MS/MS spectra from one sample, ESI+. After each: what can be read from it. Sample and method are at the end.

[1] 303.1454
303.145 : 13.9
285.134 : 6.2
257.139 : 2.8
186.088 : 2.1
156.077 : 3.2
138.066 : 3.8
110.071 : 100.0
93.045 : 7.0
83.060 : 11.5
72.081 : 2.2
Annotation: [M+H]+ of C15H18N4O3; a weak lead is Histidinyl-Phenylalanine, NC(Cc1cnc[nH]1)C(=O)NC(Cc1ccccc1)C(=O)O or something close to it. Retention time: 1.2 min.
Structure candidates for C15H18N4O3 [M+H]+, most likely first: Histidinyl-Phenylalanine, NC(Cc1cnc[nH]1)C(=O)NC(Cc1ccccc1)C(=O)O 34% | Phe-his, NC(Cc1ccccc1)C(=O)NC(Cc1cnc[nH]1)C(=O)O 5% | not listed 61%
Fragment ions: 83.060: C4H7N2+ | 93.045: C5H5N2+ | 110.071: C5H8N3+ (C10H11NO3 lost) | 285.134: C15H17N4O2+ (H2O lost) | 303.145: C15H19N4O3+ (precursor)

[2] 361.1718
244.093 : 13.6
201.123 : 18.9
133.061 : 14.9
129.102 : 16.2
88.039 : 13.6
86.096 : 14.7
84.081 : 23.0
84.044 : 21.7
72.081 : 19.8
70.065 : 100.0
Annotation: Likely formula C14H24N4O7 ([M+H]+, ion C14H25N4O7+). This scan alone may not settle the call. Retention time: 1.2 min.
Structure candidates for C14H24N4O7 [M+H]+, most likely first: CC(NC(=O)CNC(=O)C(N)CC(=O)O)C(=O)NC(C(=O)O)C(C)C (in silico) 16% | not listed 84%
Fragment ions: 70.065: C4H8N+ | 72.081: C4H10N+ | 84.044: C4H6NO+ | 84.081: C5H10N+ | 86.096: C5H12N+ | 88.039: C3H6NO2+ | 129.102: C6H13N2O+ | 133.061: C4H9N2O3+ | 201.123: C9H17N2O3+ (C5H8N2O4 lost) | 244.093: C9H14N3O5+ (C5H11NO2 lost)

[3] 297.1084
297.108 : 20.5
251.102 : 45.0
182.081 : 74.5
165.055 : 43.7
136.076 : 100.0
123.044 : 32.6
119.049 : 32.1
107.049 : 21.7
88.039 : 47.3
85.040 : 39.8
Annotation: Likely Aspartyltyrosine, NC(CC(=O)O)C(=O)NC(Cc1ccc(O)cc1)C(=O)O or a close isomer (C13H16N2O6, [M+H]+). Class: Carboxylic acids and derivatives. Retention time: 1.2 min.
Structure candidates for C13H16N2O6 [M+H]+, most likely first: Aspartyltyrosine, NC(CC(=O)O)C(=O)NC(Cc1ccc(O)cc1)C(=O)O 73% | NC(CC(=O)NC(Cc1ccc(O)cc1)C(=O)O)C(=O)O 4% | not listed 23%
Fragment ions: 85.040: C3H5N2O+ | 88.039: C3H6NO2+ | 107.049: C7H7O+ (C6H10N2O5 lost) | 119.049: C8H7O+ (C5H10N2O5 lost) | 123.044: C7H7O2+ (C6H10N2O4 lost) | 136.076: C8H10NO+ (C5H7NO5 lost) | 165.055: C9H9O3+ (C4H8N2O3 lost) | 182.081: C9H12NO3+ (C4H5NO3 lost) | 251.102: C12H15N2O4+ (CH2O2 lost) | 297.108: C13H17N2O6+ (precursor)

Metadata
Organism or sample type: Homo sapiens
Instrument: Q Exactive
Clinical group: cystic fibrosis
Treatment: before Trikafta
Study: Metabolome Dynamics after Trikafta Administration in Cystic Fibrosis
